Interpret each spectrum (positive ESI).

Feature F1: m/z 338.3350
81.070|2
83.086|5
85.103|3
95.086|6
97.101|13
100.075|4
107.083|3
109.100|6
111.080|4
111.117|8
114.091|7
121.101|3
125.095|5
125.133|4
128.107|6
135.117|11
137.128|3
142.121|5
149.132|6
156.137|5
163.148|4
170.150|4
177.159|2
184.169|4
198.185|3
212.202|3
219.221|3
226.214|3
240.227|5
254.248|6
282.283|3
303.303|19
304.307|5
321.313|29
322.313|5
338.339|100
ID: Low-mass fragments fit 125.133 C9H17+, 111.117 C8H15+, 97.101 C7H13+, 95.086 C7H11+, 83.086 C6H11+. tR 12.9 min.

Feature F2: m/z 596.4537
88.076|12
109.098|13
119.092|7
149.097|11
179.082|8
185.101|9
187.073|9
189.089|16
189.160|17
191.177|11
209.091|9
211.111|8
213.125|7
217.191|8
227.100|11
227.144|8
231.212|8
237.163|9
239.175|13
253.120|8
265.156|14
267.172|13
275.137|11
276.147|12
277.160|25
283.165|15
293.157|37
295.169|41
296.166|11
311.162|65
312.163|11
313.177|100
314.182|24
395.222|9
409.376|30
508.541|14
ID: Low-mass fragments fit 88.076 C4H10NO+. tR 13.4 min.

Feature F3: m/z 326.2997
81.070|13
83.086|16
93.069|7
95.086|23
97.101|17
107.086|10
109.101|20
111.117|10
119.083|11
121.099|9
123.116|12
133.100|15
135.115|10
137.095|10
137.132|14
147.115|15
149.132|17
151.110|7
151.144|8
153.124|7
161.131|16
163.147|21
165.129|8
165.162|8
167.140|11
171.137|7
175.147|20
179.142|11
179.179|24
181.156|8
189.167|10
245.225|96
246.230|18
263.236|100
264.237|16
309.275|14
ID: Precursor loses NH3 to 309.275. Low-mass fragments fit 111.117 C8H15+, 107.086 C8H11+, 97.101 C7H13+, 83.086 C6H11+. tR 13.4 min.

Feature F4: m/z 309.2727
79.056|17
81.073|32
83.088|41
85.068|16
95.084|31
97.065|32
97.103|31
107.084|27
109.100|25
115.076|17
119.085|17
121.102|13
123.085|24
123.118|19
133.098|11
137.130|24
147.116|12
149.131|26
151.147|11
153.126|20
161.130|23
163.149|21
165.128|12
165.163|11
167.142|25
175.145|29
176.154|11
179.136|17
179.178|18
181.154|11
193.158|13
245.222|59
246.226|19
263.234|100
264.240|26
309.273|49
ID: Low-mass fragments fit 79.056 C6H7+. tR 13.4 min.

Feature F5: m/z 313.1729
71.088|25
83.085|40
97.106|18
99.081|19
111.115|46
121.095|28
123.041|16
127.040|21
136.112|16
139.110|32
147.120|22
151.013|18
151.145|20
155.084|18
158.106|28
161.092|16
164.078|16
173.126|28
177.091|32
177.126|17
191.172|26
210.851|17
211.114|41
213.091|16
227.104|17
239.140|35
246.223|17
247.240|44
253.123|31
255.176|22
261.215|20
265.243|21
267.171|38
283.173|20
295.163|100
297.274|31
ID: Precursor loses H2O to 295.163. Low-mass fragments fit 136.112 C9H14N+, 83.085 C6H11+. tR 13.9 min.

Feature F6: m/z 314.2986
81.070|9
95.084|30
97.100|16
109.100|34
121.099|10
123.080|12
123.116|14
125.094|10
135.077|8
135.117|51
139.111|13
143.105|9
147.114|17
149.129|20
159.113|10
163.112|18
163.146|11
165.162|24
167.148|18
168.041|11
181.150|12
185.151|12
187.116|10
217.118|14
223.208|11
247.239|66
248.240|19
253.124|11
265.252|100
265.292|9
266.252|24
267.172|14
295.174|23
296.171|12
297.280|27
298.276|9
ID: Low-mass fragments fit 97.100 C7H13+, 81.070 C6H9+. tR 13.9 min.

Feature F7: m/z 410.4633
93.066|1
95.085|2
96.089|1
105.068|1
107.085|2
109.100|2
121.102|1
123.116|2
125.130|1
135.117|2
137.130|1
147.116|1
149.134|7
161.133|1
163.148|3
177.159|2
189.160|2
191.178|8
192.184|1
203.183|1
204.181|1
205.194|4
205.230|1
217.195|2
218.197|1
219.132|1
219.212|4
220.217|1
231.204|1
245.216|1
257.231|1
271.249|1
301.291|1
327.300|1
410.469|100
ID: Low-mass fragments fit 163.148 C12H19+, 121.102 C9H13+. tR 13.9 min.

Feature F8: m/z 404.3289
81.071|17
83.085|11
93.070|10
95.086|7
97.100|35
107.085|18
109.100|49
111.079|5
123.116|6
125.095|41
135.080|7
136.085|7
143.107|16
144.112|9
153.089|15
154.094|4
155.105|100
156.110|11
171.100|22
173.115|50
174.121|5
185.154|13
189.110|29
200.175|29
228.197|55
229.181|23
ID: Low-mass fragments fit 97.100 C7H13+, 95.086 C7H11+, 83.085 C6H11+, 81.071 C6H9+. tR 14.0 min.

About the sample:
Organism or sample type: Euphorbia lathyris
Instrument: Maxis II q-TOF
Preparation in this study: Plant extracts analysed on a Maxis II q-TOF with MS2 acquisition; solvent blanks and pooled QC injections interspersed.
Material: stem
Data set: Various plant parts
